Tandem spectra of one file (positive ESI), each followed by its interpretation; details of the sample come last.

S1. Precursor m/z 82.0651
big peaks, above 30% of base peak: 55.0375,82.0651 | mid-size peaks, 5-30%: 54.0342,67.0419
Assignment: Neutral losses: C2H4 to 54.0342. Ion C5H8N+, likely [M+H]+ of C5H7N; structure open. RT 1016 s.

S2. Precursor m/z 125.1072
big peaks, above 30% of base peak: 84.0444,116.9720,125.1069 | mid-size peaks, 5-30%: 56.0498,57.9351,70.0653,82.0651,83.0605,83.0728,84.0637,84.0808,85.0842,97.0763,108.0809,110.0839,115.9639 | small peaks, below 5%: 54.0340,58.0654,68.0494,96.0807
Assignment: Neutral losses: NH3 to 108.0809, C2H4 to 97.0763, C3H6 to 83.0605. Fragments: 108.0809 C7H10N+, 97.0763 C5H9N2+, 84.0808 C5H10N+, 83.0605 C4H7N2+, 82.0651 C5H8N+, 56.0498 C3H6N+. Tentative composition C7H13N2+. RT 1017 s.

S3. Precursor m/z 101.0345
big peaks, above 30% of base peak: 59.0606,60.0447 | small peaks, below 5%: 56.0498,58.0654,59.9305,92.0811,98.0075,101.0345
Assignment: Tentative composition C3H5N2O2+. Some main peaks are unassigned, so the spectrum may be mixed. RT 1017 s.

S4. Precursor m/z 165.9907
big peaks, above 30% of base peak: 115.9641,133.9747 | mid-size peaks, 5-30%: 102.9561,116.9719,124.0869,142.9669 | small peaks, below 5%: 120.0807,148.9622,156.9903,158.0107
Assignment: Likely inorganic or metal-containing ion. RT 1018 s.

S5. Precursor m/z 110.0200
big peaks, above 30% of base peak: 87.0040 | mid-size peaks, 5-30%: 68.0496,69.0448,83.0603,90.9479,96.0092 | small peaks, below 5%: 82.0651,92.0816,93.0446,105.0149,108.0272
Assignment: Reads as magnesium adduct ion (MgC2H4N3O+). A better scan would help confirm this. RT 1025 s.

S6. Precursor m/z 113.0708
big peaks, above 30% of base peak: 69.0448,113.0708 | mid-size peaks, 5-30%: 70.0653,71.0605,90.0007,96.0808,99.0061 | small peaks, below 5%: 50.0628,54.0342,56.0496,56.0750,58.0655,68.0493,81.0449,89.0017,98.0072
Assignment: Neutral losses: C2H2O to 71.0605, HNCO to 70.0653. Ion C5H9N2O+, likely [M+H]+ of C5H8N2O; structure open. RT 1029 s.
Chance of each structure for C5H8N2O [M+H]+: OCCn1ccnc1: 45%; other: 55%

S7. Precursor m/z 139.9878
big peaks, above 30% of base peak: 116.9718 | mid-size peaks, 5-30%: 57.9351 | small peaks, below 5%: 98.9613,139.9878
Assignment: Likely inorganic or metal-containing ion. A better scan would help confirm this. RT 1030 s.

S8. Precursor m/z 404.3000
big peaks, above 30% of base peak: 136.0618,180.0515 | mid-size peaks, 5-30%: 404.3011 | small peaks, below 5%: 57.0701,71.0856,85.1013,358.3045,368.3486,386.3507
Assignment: Tentative composition C21H42NO6+. This spectrum alone may not be enough to confirm it. RT 1032 s.

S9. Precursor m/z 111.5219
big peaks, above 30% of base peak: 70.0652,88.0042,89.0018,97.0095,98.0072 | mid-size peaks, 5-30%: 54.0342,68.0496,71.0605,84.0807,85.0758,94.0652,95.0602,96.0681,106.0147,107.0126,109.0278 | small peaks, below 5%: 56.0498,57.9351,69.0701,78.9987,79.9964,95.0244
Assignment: Unassigned. RT 1039 s.

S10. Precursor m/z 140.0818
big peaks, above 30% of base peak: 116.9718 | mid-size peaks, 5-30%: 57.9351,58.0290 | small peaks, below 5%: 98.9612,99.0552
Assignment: Ion C6H10N3O+, likely [M+H]+ of C6H9N3O; structure open. Some main peaks are unassigned, so the spectrum may be mixed. RT 1042 s.

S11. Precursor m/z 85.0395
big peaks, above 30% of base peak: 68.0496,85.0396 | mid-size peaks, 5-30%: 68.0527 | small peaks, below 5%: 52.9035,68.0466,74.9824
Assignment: Tentative composition C3H5N2O+. RT 1050 s.

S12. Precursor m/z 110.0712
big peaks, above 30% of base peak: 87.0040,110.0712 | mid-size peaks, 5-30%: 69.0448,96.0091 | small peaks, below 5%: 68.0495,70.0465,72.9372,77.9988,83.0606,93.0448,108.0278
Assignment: Assigned ions: 93.0448 C5H5N2+, 69.0448 C3H5N2+. Ion C5H8N3+, likely [M+H]+ of C5H7N3; structure open. RT 1050 s.

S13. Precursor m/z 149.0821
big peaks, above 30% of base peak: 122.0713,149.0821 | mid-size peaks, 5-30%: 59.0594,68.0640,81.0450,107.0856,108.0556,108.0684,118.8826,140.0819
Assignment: Neutral losses: HCN to 122.0713. Main product ions: 122.0713 C6H8N3+, 108.0556 C5H6N3+, 81.0450 C4H5N2+. Ion C7H9N4+, likely [M+H]+ of C7H8N4; structure open. RT 1057 s.

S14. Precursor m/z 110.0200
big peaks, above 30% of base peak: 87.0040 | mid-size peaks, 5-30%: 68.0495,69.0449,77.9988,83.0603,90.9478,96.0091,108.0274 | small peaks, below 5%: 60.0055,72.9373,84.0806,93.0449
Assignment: Reads as magnesium adduct ion (MgC2H4N3O+). A better scan would help confirm this. RT 1060 s.

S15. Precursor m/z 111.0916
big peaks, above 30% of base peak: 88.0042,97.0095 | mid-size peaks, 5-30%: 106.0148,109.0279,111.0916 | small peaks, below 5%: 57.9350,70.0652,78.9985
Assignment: Tentative composition C6H11N2+. Possibly formed in the source. Some main peaks are unassigned, so the spectrum may be mixed. RT 1061 s.

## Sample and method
Species: Homo sapiens
Material: vaginal fluid
Method: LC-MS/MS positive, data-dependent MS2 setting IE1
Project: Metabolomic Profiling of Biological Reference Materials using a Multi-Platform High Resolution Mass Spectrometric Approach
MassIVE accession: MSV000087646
